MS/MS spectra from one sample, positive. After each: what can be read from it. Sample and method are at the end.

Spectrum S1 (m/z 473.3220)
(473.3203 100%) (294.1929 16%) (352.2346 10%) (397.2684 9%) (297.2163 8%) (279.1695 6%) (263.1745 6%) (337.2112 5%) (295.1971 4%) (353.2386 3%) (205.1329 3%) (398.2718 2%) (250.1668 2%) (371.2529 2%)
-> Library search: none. Formula candidates: C24H45N2O7+, score 0.62. If C24H45N2O7+: fragment formulas: 397.2684 C21H37N2O5+, 371.2529 C19H35N2O5+, 297.2163 C16H29N2O3+, 205.1329 C12H17N2O+. RT 4.5 min.

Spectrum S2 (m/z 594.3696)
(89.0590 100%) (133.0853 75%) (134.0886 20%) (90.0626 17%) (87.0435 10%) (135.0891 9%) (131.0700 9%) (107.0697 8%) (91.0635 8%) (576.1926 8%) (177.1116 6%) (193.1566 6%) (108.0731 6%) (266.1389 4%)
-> C25H56NO14+; most likely C25H52O14 as [M+NH4]+. No structure assigned. Estimated probability 0.74. RT 3.8 min.
Peaks:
- 87.0435: C4H7O2+
- 89.0590: C4H9O2+
- 107.0697: C4H11O3+
- 131.0700: C6H11O3+
- 177.1116: C8H17O4+

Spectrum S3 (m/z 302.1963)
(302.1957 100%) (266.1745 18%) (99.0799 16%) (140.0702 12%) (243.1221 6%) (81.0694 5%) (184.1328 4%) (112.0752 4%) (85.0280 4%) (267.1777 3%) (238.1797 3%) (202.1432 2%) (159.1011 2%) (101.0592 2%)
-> A weak lead: CAR 8:1;O, C15H27NO5, [M+H]+. Estimated probability 0.50. RT 3.5 min.
Peaks:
- 81.0694: C6H9+
- 85.0280: C4H5O2+
- 99.0799: C6H11O+
- 101.0592: C5H9O2+
- 112.0752: C6H10NO+
- 140.0702: C7H10NO2+
- 159.1011: C8H15O3+
- 184.1328: C10H18NO2+
- 202.1432: C10H20NO3+
- 238.1797: C14H24NO2+ loss of CH2O2 + H2O
- 243.1221: C12H19O5+ loss of C3H9N
- 266.1745: C15H24NO3+ loss of 2 H2O
- 302.1957: C15H28NO5+ precursor

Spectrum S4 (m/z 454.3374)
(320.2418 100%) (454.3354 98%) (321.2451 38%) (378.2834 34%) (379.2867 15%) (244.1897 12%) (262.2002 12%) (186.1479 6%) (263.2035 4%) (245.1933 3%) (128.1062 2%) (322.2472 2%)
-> C22H48NO8+; most likely C22H47NO8 as [M+H]+. No structure assigned. Estimated probability 0.74. RT 4.0 min.
Peaks:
- 186.1479: C10H20NO2+
- 244.1897: C13H26NO3+
- 262.2002: C13H28NO4+
- 320.2418: C16H34NO5+
- 378.2834: C19H40NO6+ loss of C3H8O2
- 454.3354: C22H48NO8+ precursor

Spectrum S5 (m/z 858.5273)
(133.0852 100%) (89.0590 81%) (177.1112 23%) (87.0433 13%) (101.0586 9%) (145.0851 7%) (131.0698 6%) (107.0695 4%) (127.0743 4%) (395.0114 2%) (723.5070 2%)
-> Tentative composition C37H80NO20+. Estimated probability 0.69. RT 4.5 min.
Peaks:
- 87.0433: C4H7O2+
- 89.0590: C4H9O2+
- 101.0586: C5H9O2+
- 107.0695: C4H11O3+
- 131.0698: C6H11O3+
- 145.0851: C7H13O3+
- 177.1112: C8H17O4+

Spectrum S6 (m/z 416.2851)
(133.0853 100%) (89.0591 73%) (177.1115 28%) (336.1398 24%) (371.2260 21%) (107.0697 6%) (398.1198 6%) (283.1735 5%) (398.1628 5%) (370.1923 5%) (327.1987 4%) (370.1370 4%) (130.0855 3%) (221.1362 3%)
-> C18H42NO9+; most likely C18H38O9 as [M+NH4]+. No structure assigned. Class: Organooxygen compounds. Estimated probability 0.81. RT 2.9 min.
Possible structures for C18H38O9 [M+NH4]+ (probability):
- 3,6,9,12,15,18,21,24-octaoxahexacosan-1-ol, CCOCCOCCOCCOCCOCCOCCOCCOCCO: 0.41
- something else: 0.59
Peaks:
- 89.0591: C4H9O2+
- 107.0697: C4H11O3+
- 177.1115: C8H17O4+
- 283.1735: C12H27O7+
- 327.1987: C14H31O8+ loss of C4H11NO
- 371.2260: C16H35O9+ loss of C2H7N

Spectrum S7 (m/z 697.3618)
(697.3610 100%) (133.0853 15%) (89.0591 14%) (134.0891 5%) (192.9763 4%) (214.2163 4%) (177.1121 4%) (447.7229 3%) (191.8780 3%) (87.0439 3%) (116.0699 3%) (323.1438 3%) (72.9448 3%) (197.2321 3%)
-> The ion is C30H58NaO16+. This ion alone may not settle the call. RT 4.3 min.

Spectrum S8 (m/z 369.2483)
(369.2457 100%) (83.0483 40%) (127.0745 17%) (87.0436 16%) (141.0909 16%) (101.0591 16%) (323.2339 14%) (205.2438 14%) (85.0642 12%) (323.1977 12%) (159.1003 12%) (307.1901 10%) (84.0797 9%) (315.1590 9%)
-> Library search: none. No confident formula. Fragments with one fitting formula: 127.0745 C7H11O2+, 101.0591 C5H9O2+, 87.0436 C4H7O2+, 85.0642 C5H9O+, 83.0483 C5H7O+. RT 4.3 min.

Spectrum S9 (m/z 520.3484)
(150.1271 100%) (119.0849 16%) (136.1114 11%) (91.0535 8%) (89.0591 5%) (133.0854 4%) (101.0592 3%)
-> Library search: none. Formula candidates: C26H50NO9+, score 0.88; C27H54NO4S2+, score 0.10. If C26H50NO9+: main product ions: 150.1271 C10H16N+, 119.0849 C9H11+, 91.0535 C7H7+, 89.0591 C4H9O2+. RT 3.3 min.

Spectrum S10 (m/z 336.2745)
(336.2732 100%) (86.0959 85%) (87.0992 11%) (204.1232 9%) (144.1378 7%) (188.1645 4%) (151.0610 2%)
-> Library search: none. Formula candidates: C17H38NO5+, score 0.60. Fragments with one fitting formula: 144.1378 C8H18NO+, 86.0959 C5H12N+. Commonly read as 86.0959 (leucine or isoleucine immonium), though other structures fit. RT 4.0 min.

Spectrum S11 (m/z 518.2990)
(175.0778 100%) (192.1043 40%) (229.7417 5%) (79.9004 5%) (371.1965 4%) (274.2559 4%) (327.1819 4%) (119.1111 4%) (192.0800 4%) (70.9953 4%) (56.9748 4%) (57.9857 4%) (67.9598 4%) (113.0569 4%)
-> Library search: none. Formula candidates: C22H48NO10S+, score 0.08. RT 2.9 min.

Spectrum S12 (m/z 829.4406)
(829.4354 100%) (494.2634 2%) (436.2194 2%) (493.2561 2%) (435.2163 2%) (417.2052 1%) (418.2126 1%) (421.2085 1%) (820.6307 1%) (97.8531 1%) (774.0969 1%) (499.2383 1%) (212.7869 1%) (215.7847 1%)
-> Tentative composition C36H70NaO19+. RT 4.6 min.

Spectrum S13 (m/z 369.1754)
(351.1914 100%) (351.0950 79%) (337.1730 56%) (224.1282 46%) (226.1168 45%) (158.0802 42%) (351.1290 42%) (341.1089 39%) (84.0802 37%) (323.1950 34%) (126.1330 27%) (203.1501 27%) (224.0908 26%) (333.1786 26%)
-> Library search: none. No confident formula. Fragments with one fitting formula: 158.0802 C7H12NO3+, 84.0802 C5H10N+. Commonly read as 84.0802 (lysine or pipecolate immonium), though other structures fit. RT 3.8 min.

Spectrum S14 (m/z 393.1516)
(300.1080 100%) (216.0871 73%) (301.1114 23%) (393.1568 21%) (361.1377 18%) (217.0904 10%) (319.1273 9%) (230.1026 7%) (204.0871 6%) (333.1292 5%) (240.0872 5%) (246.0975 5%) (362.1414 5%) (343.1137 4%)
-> [M+H]+ of C16H20N6O6; best candidate, uncertain: COC(=O)NC(C(=O)OC)C(O)Cc1c(C)nc2n(C)c3nc[nH]c3c(=O)n12. Class: Carboxylic acids and derivatives. Estimated probability 0.65. RT 3.2 min.
Possible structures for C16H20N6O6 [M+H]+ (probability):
- COC(=O)NC(C(=O)OC)C(O)Cc1c(C)nc2n(C)c3nc[nH]c3c(=O)n12: 0.65
- COC(=O)NC(CC(O)c1c(C)nc2n(C)c3nc[nH]c3c(=O)n12)C(=O)OC (in silico): 0.03
- something else: 0.32
Peaks:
- 204.0871: C9H10N5O+
- 216.0871: C10H10N5O+
- 230.1026: C11H12N5O+
- 240.0872: C12H10N5O+
- 246.0975: C11H12N5O2+
- 300.1080: C14H14N5O3+ loss of C2H7NO3
- 333.1292: C14H17N6O4+ loss of C2H4O2
- 343.1137: C15H15N6O4+ loss of CH6O2

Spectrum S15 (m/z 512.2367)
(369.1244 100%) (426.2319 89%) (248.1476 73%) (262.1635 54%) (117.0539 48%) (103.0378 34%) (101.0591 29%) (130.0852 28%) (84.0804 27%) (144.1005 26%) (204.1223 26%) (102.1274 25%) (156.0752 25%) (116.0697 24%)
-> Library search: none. No confident formula. Fragments with one fitting formula: 130.0852 C6H12NO2+, 117.0539 C5H9O3+, 116.0697 C5H10NO2+, 102.1274 C6H16N+, 101.0591 C5H9O2+, 84.0804 C5H10N+. Commonly read as 84.0804 (lysine or pipecolate immonium), though other structures fit. RT 3.1 min.

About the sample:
Source given for the study: environmental samples
MS platform: LTQ Orbitrap Elite
Run details: site: Tijuana River; material: seawater or river water; latitude and longitude as deposited: 32.55 N, 117.08 W; setting: river water (Tijuana River); extract: PPL solid-phase extraction; method: LC-MS/MS positive mode, LTQ Orbitrap Elite
Dataset: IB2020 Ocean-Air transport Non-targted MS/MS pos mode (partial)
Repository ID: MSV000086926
